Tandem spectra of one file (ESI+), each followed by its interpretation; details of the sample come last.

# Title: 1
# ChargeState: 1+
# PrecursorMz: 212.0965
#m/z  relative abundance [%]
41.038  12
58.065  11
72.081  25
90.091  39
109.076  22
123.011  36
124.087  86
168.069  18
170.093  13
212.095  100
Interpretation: Tentative composition C7H18NO4S+. RT = 9.0 min.
Peak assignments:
- 212.095: precursor
- 168.069: C5H14NO3S+ loss of C2H4O
- 123.011: C3H7O3S+ loss of C4H11NO
- 90.091: C4H12NO+
- 72.081: C4H10N+
- 58.065: C3H8N+
- 41.038: C3H5+
Possible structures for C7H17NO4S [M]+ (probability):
- C[N+](C)(CCO)CCCS(=O)(=O)[O-]: 51%
- something else: 49%

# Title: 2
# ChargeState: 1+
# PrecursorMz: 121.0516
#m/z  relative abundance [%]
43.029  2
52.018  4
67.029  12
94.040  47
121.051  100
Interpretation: Likely Purine, c1ncc2nc[nH]c2n1 (C5H4N4, [M+H]+). RT = 8.1 min.
Peak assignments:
- 121.051: precursor
- 94.040: C4H4N3+ loss of HCN
- 67.029: C3H3N2+ loss of C2H2N2
- 52.018: C3H2N+ loss of C2H3N3
Possible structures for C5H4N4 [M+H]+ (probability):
- Purine, c1ncc2nc[nH]c2n1: 86%
- something else: 14%

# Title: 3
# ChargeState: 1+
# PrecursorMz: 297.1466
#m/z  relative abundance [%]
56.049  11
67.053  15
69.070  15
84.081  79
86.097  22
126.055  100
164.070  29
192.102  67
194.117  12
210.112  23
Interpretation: Tentative composition C14H21N2O5+. RT = 8.7 min.
Peak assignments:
- 210.112: C11H16NO3+ loss of C3H5NO2
- 194.117: C11H16NO2+
- 192.102: C11H14NO2+
- 164.070: C9H10NO2+
- 126.055: C6H8NO2+
- 86.097: C5H12N+
- 84.081: C5H10N+
- 69.070: C5H9+
- 67.053: C5H7+
- 56.049: C3H6N+
Possible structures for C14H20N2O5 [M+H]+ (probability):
- CC(=O)NC(CCCCn1cc(O)c(=O)cc1C)C(=O)O (in silico): 9%
- CC(=O)NC(CCCCn1ccc(=O)c(O)c1C)C(=O)O (in silico): 7%
- something else: 84%

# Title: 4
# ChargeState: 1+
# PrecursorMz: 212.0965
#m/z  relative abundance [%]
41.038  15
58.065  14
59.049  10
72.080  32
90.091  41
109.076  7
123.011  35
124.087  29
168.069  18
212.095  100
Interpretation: Ion formula C7H18NO4S+; adduct and structure open. RT = 8.5 min.
Peak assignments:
- 212.095: precursor
- 168.069: C5H14NO3S+ loss of C2H4O
- 123.011: C3H7O3S+ loss of C4H11NO
- 90.091: C4H12NO+
- 72.080: C4H10N+
- 59.049: C3H7O+
- 58.065: C3H8N+
- 41.038: C3H5+
Possible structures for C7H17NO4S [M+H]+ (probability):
- C[N+](C)(CCO)CCCS(=O)(=O)[O-]: 30%
- something else: 70%

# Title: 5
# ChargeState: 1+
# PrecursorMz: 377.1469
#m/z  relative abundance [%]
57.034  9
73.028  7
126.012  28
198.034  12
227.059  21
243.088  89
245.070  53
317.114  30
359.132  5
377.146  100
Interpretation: Tentatively Riboflavin, Cc1cc2nc3c(=O)[nH]c(=O)nc-3n(CC(O)C(O)C(O)CO)c2cc1C (C17H20N4O6, [M+H]+). Likely class: Pteridines and derivatives. RT = 8.4 min.
Peak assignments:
- 377.146: precursor
- 317.114: C16H17N2O5+ loss of CH4N2O
- 245.070: C16H9N2O+
- 243.088: C12H11N4O2+
- 73.028: C3H5O2+
- 57.034: C3H5O+
Possible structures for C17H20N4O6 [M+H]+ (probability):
- Riboflavin, Cc1cc2nc3c(=O)[nH]c(=O)nc-3n(CC(O)C(O)C(O)CO)c2cc1C: 59%
- Cc1cc2nc(-c3nnco3)c(=O)n(CC(O)C(O)C(O)CO)c2cc1C: 8%
- Cc1cccc2c1nc1c(=O)n(C)c(=O)nc-1n2CC(O)C(O)C(O)CO: 7%
- Cc1cc2nc3[nH]c(=O)n(CC(O)C(O)C(O)CO)c(=O)c3nc2cc1C: 5%
- something else: 21%

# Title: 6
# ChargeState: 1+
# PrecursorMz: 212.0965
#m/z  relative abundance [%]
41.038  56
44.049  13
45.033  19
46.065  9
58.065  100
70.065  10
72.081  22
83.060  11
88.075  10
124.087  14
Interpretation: Likely C[N+](C)(CCO)CCCS(=O)(=O)[O-] (C7H18NO4S, [M]+). RT = 8.5 min.
Peak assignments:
- 88.075: C4H10NO+
- 72.081: C4H10N+
- 70.065: C4H8N+
- 58.065: C3H8N+ dimethyliminium
- 46.065: C2H8N+
- 45.033: C2H5O+
- 44.049: C2H6N+
- 41.038: C3H5+
Possible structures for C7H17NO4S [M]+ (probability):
- C[N+](C)(CCO)CCCS(=O)(=O)[O-]: 81%
- something else: 19%

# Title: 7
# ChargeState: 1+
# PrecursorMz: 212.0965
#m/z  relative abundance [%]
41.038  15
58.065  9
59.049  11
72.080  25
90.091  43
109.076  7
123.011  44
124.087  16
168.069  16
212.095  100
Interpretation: Ion formula C7H18NO4S+; adduct and structure open. Likely class: Organic sulfonic acids and derivatives. RT = 8.0 min.
Peak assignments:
- 212.095: precursor
- 168.069: C5H14NO3S+ loss of C2H4O
- 123.011: C3H7O3S+ loss of C4H11NO
- 90.091: C4H12NO+
- 72.080: C4H10N+
- 59.049: C3H7O+
- 58.065: C3H8N+
- 41.038: C3H5+
Possible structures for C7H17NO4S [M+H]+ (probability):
- C[N+](C)(CCO)CCCS(=O)(=O)[O-]: 30%
- something else: 70%

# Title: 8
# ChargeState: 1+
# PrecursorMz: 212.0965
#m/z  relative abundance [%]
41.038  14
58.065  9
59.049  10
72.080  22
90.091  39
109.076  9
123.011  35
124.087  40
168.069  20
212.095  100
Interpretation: Ion formula C7H18NO4S+; adduct and structure open. RT = 8.5 min.
Peak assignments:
- 212.095: precursor
- 168.069: C5H14NO3S+ loss of C2H4O
- 123.011: C3H7O3S+ loss of C4H11NO
- 90.091: C4H12NO+
- 72.080: C4H10N+
- 59.049: C3H7O+
- 58.065: C3H8N+
- 41.038: C3H5+
Possible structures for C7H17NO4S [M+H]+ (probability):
- C[N+](C)(CCO)CCCS(=O)(=O)[O-]: 30%
- something else: 70%

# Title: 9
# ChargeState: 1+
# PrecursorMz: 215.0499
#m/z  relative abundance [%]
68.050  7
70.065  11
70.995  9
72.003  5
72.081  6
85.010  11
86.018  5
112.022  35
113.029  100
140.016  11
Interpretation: [M+H]+ of C8H10N2O3S; a weak lead is 2-[[2-(4-methyl-1,3-thiazol-5-yl)acetyl]amino]acetic acid, Cc1ncsc1CC(=O)NCC(=O)O or something close to it. RT = 8.0 min.
Peak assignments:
- 140.016: C6H6NOS+ loss of C2H5NO2
- 112.022: C5H6NS+
- 85.010: C4H5S+
- 70.995: C3H3S+
- 70.065: C4H8N+
- 68.050: C4H6N+
Possible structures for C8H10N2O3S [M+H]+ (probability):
- 2-[[2-(4-methyl-1,3-thiazol-5-yl)acetyl]amino]acetic acid, Cc1ncsc1CC(=O)NCC(=O)O: 42%
- something else: 58%

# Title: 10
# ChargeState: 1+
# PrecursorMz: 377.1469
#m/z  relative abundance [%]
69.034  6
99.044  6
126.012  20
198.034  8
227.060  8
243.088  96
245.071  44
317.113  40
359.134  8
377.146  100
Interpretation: Tentatively Riboflavin, Cc1cc2nc3c(=O)[nH]c(=O)nc-3n(CC(O)C(O)C(O)CO)c2cc1C (C17H20N4O6, [M+H]+). Likely class: Pteridines and derivatives. RT = 8.4 min.
Peak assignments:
- 377.146: precursor
- 359.134: C17H19N4O5+ loss of H2O
- 317.113: C16H17N2O5+ loss of CH4N2O
- 245.071: C16H9N2O+
- 243.088: C12H11N4O2+
- 99.044: C5H7O2+
- 69.034: C4H5O+
Possible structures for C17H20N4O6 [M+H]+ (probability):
- Riboflavin, Cc1cc2nc3c(=O)[nH]c(=O)nc-3n(CC(O)C(O)C(O)CO)c2cc1C: 59%
- Cc1cc2nc(-c3nnco3)c(=O)n(CC(O)C(O)C(O)CO)c2cc1C: 13%
- Cc1cccc2c1nc1c(=O)n(C)c(=O)nc-1n2CC(O)C(O)C(O)CO: 5%
- something else: 23%

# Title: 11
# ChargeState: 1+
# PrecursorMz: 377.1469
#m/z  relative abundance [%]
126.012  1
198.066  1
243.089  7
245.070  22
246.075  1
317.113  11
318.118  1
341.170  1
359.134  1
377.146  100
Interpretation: Likely Riboflavin, Cc1cc2nc3c(=O)[nH]c(=O)nc-3n(CC(O)C(O)C(O)CO)c2cc1C or a close isomer (C17H20N4O6, [M+H]+). A better scan would help confirm this. RT = 8.4 min.
Peak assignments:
- 377.146: precursor
- 359.134: C17H19N4O5+ loss of H2O
- 317.113: C16H17N2O5+ loss of CH4N2O
- 245.070: C16H9N2O+
- 243.089: C14H13NO3+•
Possible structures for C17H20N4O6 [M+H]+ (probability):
- Riboflavin, Cc1cc2nc3c(=O)[nH]c(=O)nc-3n(CC(O)C(O)C(O)CO)c2cc1C: 42%
- Cc1cc2nc(-c3nnco3)c(=O)n(CC(O)C(O)C(O)CO)c2cc1C: 7%
- Cc1cccc2c1nc1c(=O)n(C)c(=O)nc-1n2CC(O)C(O)C(O)CO: 5%
- Cc1cc2nc3[nH]c(=O)n(CC(O)C(O)C(O)CO)c(=O)c3nc2cc1C: 4%
- something else: 42%

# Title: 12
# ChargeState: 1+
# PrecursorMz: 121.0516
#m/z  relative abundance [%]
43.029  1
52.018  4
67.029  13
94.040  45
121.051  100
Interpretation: Likely Purine, c1ncc2nc[nH]c2n1 (C5H4N4, [M+H]+). RT = 8.6 min.
Peak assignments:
- 121.051: precursor
- 94.040: C4H4N3+ loss of HCN
- 67.029: C3H3N2+ loss of C2H2N2
- 52.018: C3H2N+ loss of C2H3N3
Possible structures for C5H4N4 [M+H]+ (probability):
- Purine, c1ncc2nc[nH]c2n1: 86%
- something else: 14%

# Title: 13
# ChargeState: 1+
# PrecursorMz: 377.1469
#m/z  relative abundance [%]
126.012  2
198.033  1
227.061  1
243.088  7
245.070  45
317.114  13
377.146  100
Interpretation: Likely Riboflavin, Cc1cc2nc3c(=O)[nH]c(=O)nc-3n(CC(O)C(O)C(O)CO)c2cc1C or a close isomer (C17H20N4O6, [M+H]+). A better scan would help confirm this. RT = 8.4 min.
Peak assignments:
- 377.146: precursor
- 245.070: C16H9N2O+
- 243.088: C12H11N4O2+
Possible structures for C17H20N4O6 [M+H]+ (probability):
- Riboflavin, Cc1cc2nc3c(=O)[nH]c(=O)nc-3n(CC(O)C(O)C(O)CO)c2cc1C: 42%
- Cc1cc2nc(-c3nnco3)c(=O)n(CC(O)C(O)C(O)CO)c2cc1C: 7%
- Cc1cccc2c1nc1c(=O)n(C)c(=O)nc-1n2CC(O)C(O)C(O)CO: 5%
- Cc1cc2nc3[nH]c(=O)n(CC(O)C(O)C(O)CO)c(=O)c3nc2cc1C: 4%
- something else: 42%

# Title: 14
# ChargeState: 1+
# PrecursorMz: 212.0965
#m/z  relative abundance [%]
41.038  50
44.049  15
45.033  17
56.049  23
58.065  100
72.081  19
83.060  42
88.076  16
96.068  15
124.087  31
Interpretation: Likely C[N+](C)(CCO)CCCS(=O)(=O)[O-] (C7H18NO4S, [M]+). Likely class: Organic sulfonic acids and derivatives. RT = 9.0 min.
Peak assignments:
- 88.076: C4H10NO+
- 72.081: C4H10N+
- 58.065: C3H8N+ dimethyliminium
- 56.049: C3H6N+
- 45.033: C2H5O+
- 44.049: C2H6N+
- 41.038: C3H5+
Possible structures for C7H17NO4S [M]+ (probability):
- C[N+](C)(CCO)CCCS(=O)(=O)[O-]: 78%
- something else: 22%

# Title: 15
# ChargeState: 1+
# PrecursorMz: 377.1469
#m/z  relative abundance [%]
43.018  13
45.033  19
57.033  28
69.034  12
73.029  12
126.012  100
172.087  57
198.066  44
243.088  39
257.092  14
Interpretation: Tentatively Riboflavin, Cc1cc2nc3c(=O)[nH]c(=O)nc-3n(CC(O)C(O)C(O)CO)c2cc1C (C17H20N4O6, [M+H]+). RT = 8.4 min.
Peak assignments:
- 257.092: C14H13N2O3+
- 243.088: C12H11N4O2+
- 198.066: C11H8N3O+
- 172.087: C10H10N3+
- 73.029: C3H5O2+
- 69.034: C4H5O+
- 57.033: C3H5O+
- 45.033: C2H5O+
- 43.018: C2H3O+
Possible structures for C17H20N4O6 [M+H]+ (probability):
- Riboflavin, Cc1cc2nc3c(=O)[nH]c(=O)nc-3n(CC(O)C(O)C(O)CO)c2cc1C: 52%
- Cc1cc2nc(-c3nnco3)c(=O)n(CC(O)C(O)C(O)CO)c2cc1C: 9%
- Cc1cccc2c1nc1c(=O)n(C)c(=O)nc-1n2CC(O)C(O)C(O)CO: 6%
- Cc1cc2nc3[nH]c(=O)n(CC(O)C(O)C(O)CO)c(=O)c3nc2cc1C: 5%
- something else: 28%

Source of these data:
Organism or sample type: Mus musculus
Instrument: Agilent 6545 series quadrupole
Mouse group: B
Strain: C57BL/6
Time: day 6
Material: feces
Study: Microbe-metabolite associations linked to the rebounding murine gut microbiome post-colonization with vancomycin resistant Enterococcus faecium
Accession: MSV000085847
